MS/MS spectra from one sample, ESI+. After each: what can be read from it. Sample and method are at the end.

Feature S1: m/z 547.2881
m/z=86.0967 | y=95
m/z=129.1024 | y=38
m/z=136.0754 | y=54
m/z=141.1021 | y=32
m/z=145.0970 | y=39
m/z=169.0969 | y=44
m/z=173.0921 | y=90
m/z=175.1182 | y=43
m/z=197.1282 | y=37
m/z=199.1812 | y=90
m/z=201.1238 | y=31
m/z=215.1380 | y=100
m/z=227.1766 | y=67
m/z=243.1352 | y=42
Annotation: Fragments with one fitting formula: 173.0921 C7H13N2O3+, 145.0970 C6H13N2O2+, 141.1021 C7H13N2O+, 136.0754 C8H10NO+, 129.1024 C6H13N2O+, 86.0967 C5H12N+. Formula: undetermined. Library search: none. It comes off at 237 s.

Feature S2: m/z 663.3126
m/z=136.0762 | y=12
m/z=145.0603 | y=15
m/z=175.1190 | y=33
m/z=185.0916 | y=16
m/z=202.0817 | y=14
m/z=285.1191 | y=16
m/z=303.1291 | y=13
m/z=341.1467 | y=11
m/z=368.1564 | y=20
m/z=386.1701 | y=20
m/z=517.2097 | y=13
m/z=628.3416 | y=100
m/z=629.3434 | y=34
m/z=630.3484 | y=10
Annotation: Fragments with one fitting formula: 145.0603 C5H9N2O3+, 136.0762 C8H10NO+. Formula: undetermined. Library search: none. It comes off at 225 s.

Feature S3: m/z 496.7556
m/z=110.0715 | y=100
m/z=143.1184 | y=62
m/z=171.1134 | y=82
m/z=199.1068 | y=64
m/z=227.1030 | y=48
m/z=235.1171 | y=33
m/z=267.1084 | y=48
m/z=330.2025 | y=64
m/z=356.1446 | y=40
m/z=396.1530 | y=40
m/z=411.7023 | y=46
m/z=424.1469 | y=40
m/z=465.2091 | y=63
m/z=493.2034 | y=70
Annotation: Fragments with one fitting formula: 171.1134 C8H15N2O2+, 143.1184 C7H15N2O+, 110.0715 C5H8N3+. Formula: undetermined. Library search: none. It comes off at 219 s.

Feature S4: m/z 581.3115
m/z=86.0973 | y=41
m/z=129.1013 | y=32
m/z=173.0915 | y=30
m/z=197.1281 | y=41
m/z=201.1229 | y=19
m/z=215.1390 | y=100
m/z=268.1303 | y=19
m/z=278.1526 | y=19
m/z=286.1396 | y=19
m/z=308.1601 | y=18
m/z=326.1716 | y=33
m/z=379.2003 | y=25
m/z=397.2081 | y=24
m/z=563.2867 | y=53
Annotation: Fragments with one fitting formula: 173.0915 C7H13N2O3+. Formula: undetermined. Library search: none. It comes off at 233 s.

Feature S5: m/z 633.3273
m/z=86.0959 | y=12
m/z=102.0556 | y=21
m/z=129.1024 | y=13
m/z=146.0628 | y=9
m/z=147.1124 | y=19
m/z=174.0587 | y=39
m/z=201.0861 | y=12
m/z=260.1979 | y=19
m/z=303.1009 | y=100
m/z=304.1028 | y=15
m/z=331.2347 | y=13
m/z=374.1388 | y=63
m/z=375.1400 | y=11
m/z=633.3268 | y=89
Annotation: Ion C27H49N6O9S+, likely [M+H]+ of C27H48N6O9S; structure open. It comes off at 232 s.
Peak assignments: 86.0959 C5H12N+; 102.0556 C4H8NO2+; 129.1024 C6H13N2O+; 146.0628 C6H12NOS+; 147.1124 C6H15N2O2+; 174.0587 C7H12NO2S+; 201.0861 C6H11N5O3+•; 260.1979 C12H26N3O3+; 331.2347 C15H31N4O4+; 374.1388 C15H24N3O6S+; 633.3268 C27H49N6O9S+ (precursor)

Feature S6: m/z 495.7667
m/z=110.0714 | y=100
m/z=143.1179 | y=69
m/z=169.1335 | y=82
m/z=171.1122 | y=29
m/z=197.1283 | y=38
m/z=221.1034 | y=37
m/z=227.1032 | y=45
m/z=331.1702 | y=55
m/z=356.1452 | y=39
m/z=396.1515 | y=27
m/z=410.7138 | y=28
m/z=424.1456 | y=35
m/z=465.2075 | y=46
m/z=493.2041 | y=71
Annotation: Fragments with one fitting formula: 169.1335 C9H17N2O+, 143.1179 C7H15N2O+, 110.0714 C5H8N3+. Formula: undetermined. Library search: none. It comes off at 228 s.

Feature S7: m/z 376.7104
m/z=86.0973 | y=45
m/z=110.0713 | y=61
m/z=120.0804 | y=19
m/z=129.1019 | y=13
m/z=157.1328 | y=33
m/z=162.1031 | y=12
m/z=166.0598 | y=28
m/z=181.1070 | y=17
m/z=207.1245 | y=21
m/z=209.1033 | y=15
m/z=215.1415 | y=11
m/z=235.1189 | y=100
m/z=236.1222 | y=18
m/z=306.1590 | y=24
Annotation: Fragments with one fitting formula: 120.0804 C8H10N+, 110.0713 C5H8N3+. Formula: undetermined. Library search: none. It comes off at 240 s.

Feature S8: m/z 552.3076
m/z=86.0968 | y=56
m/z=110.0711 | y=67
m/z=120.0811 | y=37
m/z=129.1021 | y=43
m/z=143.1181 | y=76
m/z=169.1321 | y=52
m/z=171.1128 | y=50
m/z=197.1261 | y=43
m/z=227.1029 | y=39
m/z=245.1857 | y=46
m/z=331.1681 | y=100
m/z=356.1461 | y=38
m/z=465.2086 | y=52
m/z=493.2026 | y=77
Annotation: Fragments with one fitting formula: 171.1128 C8H15N2O2+, 143.1181 C7H15N2O+, 129.1021 C6H13N2O+, 120.0811 C8H10N+, 110.0711 C5H8N3+, 86.0968 C5H12N+. Formula: undetermined. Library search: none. It comes off at 246 s.

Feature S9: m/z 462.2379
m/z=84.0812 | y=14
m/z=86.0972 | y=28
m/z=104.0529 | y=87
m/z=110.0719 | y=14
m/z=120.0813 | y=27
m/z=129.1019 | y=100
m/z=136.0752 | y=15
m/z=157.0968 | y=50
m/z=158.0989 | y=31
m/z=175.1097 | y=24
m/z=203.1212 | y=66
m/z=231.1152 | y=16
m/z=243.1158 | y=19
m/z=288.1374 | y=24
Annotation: Fragments with one fitting formula: 120.0813 C8H10N+, 84.0812 C5H10N+. Formula: undetermined. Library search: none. It comes off at 217 s.

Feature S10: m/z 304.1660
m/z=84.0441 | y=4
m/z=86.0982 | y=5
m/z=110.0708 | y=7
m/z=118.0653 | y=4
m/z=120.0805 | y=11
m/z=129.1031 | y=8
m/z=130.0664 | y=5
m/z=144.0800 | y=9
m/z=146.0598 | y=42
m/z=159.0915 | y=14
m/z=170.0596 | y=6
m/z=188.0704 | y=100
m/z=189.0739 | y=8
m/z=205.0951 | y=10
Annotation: [M+H]+ of C16H21N3O3; a weak lead is Val-trp, CC(C)C(N)C(=O)NC(Cc1c[nH]c2ccccc12)C(=O)O or something close to it. Likely class: Carboxylic acids and derivatives. It comes off at 226 s.
Possible structures for C16H21N3O3 [M+H]+ (probability): Val-trp, CC(C)C(N)C(=O)NC(Cc1c[nH]c2ccccc12)C(=O)O (62%); 2-(2-aminopentanoylamino)-3-(1H-indol-3-yl)propanoic acid, CCCC(N)C(=O)NC(Cc1c[nH]c2ccccc12)C(=O)O (7%); tryptophylvaline, CC(C)C(NC(=O)C(N)Cc1c[nH]c2ccccc12)C(=O)O (4%); something else (27%)
Peak assignments: 84.0441 C4H6NO+; 110.0708 C5H8N3+; 120.0805 C8H10N+; 129.1031 C6H13N2O+; 144.0800 C10H10N+; 146.0598 C9H8NO+; 159.0915 C10H11N2+; 170.0596 C11H8NO+; 188.0704 C11H10NO2+

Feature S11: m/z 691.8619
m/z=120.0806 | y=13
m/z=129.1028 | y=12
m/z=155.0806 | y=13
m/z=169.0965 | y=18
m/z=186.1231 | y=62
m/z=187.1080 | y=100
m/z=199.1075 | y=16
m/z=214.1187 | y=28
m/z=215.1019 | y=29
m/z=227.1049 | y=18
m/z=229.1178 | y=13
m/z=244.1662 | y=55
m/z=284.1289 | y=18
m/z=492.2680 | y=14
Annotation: Fragments with one fitting formula: 129.1028 C6H13N2O+, 120.0806 C8H10N+. Formula: undetermined. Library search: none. It comes off at 239 s.

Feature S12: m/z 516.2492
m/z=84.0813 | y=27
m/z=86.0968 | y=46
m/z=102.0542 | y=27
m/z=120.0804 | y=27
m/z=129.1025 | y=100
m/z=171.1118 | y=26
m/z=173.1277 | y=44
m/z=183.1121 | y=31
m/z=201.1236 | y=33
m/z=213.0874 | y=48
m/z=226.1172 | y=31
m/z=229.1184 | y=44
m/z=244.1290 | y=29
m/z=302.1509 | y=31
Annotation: Fragments with one fitting formula: 129.1025 C6H13N2O+, 120.0804 C8H10N+, 86.0968 C5H12N+, 84.0813 C5H10N+. Formula: undetermined. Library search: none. It comes off at 227 s.

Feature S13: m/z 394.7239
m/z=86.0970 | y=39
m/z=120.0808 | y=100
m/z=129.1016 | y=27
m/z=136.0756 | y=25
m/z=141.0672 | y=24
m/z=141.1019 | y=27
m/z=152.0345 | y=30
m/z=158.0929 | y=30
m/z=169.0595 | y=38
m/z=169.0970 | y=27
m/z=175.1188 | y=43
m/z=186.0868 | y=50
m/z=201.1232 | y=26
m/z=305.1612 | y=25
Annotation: Fragments with one fitting formula: 169.0970 C8H13N2O2+, 136.0756 C8H10NO+, 120.0808 C8H10N+, 86.0970 C5H12N+. Formula: undetermined. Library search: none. It comes off at 230 s.

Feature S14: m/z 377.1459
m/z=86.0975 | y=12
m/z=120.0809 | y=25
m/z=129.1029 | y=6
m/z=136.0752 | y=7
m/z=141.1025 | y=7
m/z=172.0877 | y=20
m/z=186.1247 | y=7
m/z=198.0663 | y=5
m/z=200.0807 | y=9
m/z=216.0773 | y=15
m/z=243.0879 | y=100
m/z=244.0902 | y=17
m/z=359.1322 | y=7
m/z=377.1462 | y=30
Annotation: [M+H]+ of C17H20N4O6, probably Riboflavin, Cc1cc2nc3c(=O)[nH]c(=O)nc-3n(CC(O)C(O)C(O)CO)c2cc1C. Likely class: Pteridines and derivatives. It comes off at 229 s.
Possible structures for C17H20N4O6 [M+H]+ (probability): Riboflavin, Cc1cc2nc3c(=O)[nH]c(=O)nc-3n(CC(O)C(O)C(O)CO)c2cc1C (89%); something else (11%)
Peak assignments: 86.0975 C5H12N+; 120.0809 C8H10N+; 129.1029 C6H13N2O+; 136.0752 C8H10NO+; 141.1025 C7H13N2O+; 172.0877 C10H10N3+; 186.1247 C8H16N3O2+; 198.0663 C11H8N3O+; 216.0773 C11H10N3O2+; 243.0879 C12H11N4O2+ (*n1c2nc(=O)[nH]c(=O)c-2nc2cc(C)c(C)cc21); 377.1462 C17H21N4O6+ (precursor)

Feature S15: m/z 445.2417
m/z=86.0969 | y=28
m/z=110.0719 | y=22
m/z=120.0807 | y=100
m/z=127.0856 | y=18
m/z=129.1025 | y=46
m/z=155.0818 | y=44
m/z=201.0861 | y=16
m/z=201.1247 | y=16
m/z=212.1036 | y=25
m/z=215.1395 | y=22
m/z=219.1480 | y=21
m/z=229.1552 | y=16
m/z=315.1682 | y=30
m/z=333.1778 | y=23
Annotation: Tentative composition C21H34N4NaO5+. This ion alone may not settle the call. It comes off at 217 s.
Peak assignments: 86.0969 C5H12N+; 110.0719 C5H8N3+; 120.0807 C8H10N+; 129.1025 C6H13N2O+; 155.0818 C7H11N2O2+; 201.1247 C12H18NaO+; 212.1036 C9H14N3O3+; 215.1395 C10H19N2O3+; 229.1552 C11H21N2O3+; 315.1682 C16H24N2NaO3+; 333.1778 C16H26N2NaO4+

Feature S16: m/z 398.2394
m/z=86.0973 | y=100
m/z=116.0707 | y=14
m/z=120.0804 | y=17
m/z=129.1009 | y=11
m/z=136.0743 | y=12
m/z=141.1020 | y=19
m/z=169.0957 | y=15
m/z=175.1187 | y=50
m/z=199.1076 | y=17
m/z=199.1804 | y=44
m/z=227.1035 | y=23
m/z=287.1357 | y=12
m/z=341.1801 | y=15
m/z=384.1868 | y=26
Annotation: Fragments with one fitting formula: 141.1020 C7H13N2O+, 120.0804 C8H10N+, 116.0707 C5H10NO2+. Formula: undetermined. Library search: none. It comes off at 212 s.

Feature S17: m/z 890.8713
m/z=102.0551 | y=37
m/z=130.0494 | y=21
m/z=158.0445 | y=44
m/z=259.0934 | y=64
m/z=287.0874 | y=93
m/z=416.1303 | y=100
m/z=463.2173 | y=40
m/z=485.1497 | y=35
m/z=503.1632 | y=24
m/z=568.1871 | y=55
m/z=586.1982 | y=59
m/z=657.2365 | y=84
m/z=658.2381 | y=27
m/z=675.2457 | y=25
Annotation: Fragments with one fitting formula: 130.0494 C5H8NO3+, 102.0551 C4H8NO2+. Formula: undetermined. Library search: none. It comes off at 243 s.

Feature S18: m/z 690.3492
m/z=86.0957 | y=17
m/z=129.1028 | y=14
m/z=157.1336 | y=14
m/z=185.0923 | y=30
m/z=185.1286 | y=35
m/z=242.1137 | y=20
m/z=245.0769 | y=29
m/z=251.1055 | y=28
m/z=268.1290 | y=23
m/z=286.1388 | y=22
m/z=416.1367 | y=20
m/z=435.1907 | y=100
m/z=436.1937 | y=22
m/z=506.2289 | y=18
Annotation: Fragments with one fitting formula: 157.1336 C8H17N2O+, 129.1028 C6H13N2O+. Formula: undetermined. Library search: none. It comes off at 228 s.

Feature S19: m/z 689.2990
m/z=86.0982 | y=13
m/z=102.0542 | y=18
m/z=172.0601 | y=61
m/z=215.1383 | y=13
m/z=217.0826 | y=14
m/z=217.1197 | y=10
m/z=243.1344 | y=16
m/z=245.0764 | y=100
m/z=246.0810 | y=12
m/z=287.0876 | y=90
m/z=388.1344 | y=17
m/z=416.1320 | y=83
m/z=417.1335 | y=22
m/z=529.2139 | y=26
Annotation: Ion C28H45N6O14+, likely [M+H]+ of C28H44N6O14; structure open. It comes off at 230 s.
Peak assignments: 102.0542 C4H8NO2+; 172.0601 C7H10NO4+; 215.1383 C10H19N2O3+; 217.1197 C10H13N6+; 245.0764 C9H13N2O6+; 287.0876 C11H15N2O7+; 388.1344 C15H22N3O9+; 416.1320 C18H24O11+•; 529.2139 C22H33N4O11+

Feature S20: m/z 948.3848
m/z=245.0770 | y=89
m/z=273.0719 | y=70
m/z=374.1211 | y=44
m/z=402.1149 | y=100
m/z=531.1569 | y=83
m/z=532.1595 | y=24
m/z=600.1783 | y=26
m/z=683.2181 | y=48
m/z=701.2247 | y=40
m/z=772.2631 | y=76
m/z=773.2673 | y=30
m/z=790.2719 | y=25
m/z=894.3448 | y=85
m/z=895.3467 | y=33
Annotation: Formula: undetermined. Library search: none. It comes off at 242 s.

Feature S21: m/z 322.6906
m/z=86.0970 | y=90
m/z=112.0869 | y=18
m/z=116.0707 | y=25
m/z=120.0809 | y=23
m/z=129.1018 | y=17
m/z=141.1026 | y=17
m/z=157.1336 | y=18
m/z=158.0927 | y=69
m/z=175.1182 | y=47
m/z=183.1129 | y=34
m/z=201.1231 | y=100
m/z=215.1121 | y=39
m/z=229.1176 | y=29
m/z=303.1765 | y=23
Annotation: Fragments with one fitting formula: 120.0809 C8H10N+, 116.0707 C5H10NO2+, 112.0869 C5H10N3+, 86.0970 C5H12N+. Formula: undetermined. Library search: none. It comes off at 214 s.

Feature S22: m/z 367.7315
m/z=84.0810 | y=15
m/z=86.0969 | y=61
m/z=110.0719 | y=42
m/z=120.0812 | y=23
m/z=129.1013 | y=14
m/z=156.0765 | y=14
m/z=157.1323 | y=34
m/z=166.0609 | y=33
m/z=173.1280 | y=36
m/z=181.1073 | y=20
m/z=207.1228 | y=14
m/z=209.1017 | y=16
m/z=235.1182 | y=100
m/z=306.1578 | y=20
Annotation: Fragments with one fitting formula: 156.0765 C6H10N3O2+, 120.0812 C8H10N+, 86.0969 C5H12N+, 84.0810 C5H10N+. Formula: undetermined. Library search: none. It comes off at 250 s.

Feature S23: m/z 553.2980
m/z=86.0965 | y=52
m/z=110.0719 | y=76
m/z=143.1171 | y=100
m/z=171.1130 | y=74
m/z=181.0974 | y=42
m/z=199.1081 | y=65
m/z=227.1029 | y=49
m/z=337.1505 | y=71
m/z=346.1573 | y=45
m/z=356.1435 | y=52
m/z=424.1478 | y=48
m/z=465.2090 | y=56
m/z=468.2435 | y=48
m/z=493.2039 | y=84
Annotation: Fragments with one fitting formula: 171.1130 C8H15N2O2+, 86.0965 C5H12N+. Formula: undetermined. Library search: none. It comes off at 241 s.

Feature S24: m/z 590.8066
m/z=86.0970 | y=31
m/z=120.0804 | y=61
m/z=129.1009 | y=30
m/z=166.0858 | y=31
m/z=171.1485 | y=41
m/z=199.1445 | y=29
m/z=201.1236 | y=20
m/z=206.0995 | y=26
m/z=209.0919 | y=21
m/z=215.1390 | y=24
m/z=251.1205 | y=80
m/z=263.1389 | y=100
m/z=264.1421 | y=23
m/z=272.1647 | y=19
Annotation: Fragments with one fitting formula: 120.0804 C8H10N+, 86.0970 C5H12N+. Formula: undetermined. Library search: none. It comes off at 246 s.

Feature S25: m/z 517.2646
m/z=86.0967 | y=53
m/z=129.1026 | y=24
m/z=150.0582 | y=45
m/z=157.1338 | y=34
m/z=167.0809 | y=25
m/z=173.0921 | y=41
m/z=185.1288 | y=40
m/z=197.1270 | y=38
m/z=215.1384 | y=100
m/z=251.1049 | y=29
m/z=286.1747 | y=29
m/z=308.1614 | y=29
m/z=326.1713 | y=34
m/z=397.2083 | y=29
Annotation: Fragments with one fitting formula: 173.0921 C7H13N2O3+, 157.1338 C8H17N2O+, 129.1026 C6H13N2O+, 86.0967 C5H12N+. Formula: undetermined. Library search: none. It comes off at 248 s.

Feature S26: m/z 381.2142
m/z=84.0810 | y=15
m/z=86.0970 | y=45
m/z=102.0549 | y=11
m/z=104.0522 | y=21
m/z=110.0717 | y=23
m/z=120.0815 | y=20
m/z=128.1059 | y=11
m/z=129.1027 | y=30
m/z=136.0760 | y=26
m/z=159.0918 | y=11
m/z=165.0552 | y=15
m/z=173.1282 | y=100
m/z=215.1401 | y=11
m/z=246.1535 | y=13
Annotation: Fragments with one fitting formula: 159.0918 C10H11N2+, 136.0760 C8H10NO+, 129.1027 C6H13N2O+, 120.0815 C8H10N+, 102.0549 C4H8NO2+, 86.0970 C5H12N+, 84.0810 C5H10N+. Formula: undetermined. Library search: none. It comes off at 218 s.

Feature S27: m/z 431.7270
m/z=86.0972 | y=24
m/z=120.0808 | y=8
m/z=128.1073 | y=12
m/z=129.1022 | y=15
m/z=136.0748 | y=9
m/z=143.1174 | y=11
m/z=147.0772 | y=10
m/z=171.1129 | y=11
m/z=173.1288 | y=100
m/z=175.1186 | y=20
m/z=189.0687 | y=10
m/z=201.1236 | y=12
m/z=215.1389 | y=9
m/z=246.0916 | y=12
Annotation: Fragments with one fitting formula: 173.1288 C8H17N2O2+, 171.1129 C8H15N2O2+, 129.1022 C6H13N2O+, 128.1073 C7H14NO+, 120.0808 C8H10N+. Formula: undetermined. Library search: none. It comes off at 219 s.

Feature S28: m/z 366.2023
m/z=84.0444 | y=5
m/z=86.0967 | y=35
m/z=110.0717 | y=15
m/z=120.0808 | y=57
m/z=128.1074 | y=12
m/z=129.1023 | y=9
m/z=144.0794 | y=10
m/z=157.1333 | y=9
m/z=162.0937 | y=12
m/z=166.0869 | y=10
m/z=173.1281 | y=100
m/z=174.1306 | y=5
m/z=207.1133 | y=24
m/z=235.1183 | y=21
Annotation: Ion C18H28N3O5+, likely [M+H]+ of C18H27N3O5; structure open. A better scan would help confirm this. It comes off at 247 s.
Possible structures for C18H27N3O5 [M+H]+ (probability): Leu-Ser-Phe, CC(C)CC(N)C(=O)NC(CO)C(=O)NC(Cc1ccccc1)C(=O)O (19%); Ile-Ser-Phe, CCC(C)C(N)C(=O)NC(CO)C(=O)NC(Cc1ccccc1)C(=O)O (8%); something else (73%)
Peak assignments: 84.0444 C4H6NO+; 86.0967 C5H12N+; 110.0717 C5H8N3+; 120.0808 C8H10N+; 128.1074 C7H14NO+; 129.1023 C6H13N2O+; 157.1333 C8H17N2O+; 166.0869 C9H12NO2+; 173.1281 C8H17N2O2+; 207.1133 C11H15N2O2+

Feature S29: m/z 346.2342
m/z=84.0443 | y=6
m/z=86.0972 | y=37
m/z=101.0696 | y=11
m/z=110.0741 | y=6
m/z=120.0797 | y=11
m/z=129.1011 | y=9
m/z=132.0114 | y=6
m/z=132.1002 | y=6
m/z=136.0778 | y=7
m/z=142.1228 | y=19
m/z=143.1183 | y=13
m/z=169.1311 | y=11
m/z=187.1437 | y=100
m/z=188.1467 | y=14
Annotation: Ion C16H32N3O5+, likely [M+H]+ of C16H31N3O5; structure open. A better scan would help confirm this. It comes off at 237 s.
Peak assignments: 84.0443 C4H6NO+; 86.0972 C5H12N+; 142.1228 C8H16NO+; 143.1183 C7H15N2O+; 187.1437 C9H19N2O2+

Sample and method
Species: Kyphosus hawaiiensis
Instrument: maXis
Study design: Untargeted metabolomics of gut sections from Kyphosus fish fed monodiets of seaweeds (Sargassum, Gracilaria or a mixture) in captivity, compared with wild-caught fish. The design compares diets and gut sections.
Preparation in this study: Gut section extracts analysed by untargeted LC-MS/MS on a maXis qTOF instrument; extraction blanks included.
Run details: material: pyloric caeca; setting: farmed; treatment: mixed Sargassum and Gracilaria diet
Project: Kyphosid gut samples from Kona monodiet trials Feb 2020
Keywords: fish, seaweed, digestion, metabolomics
MassIVE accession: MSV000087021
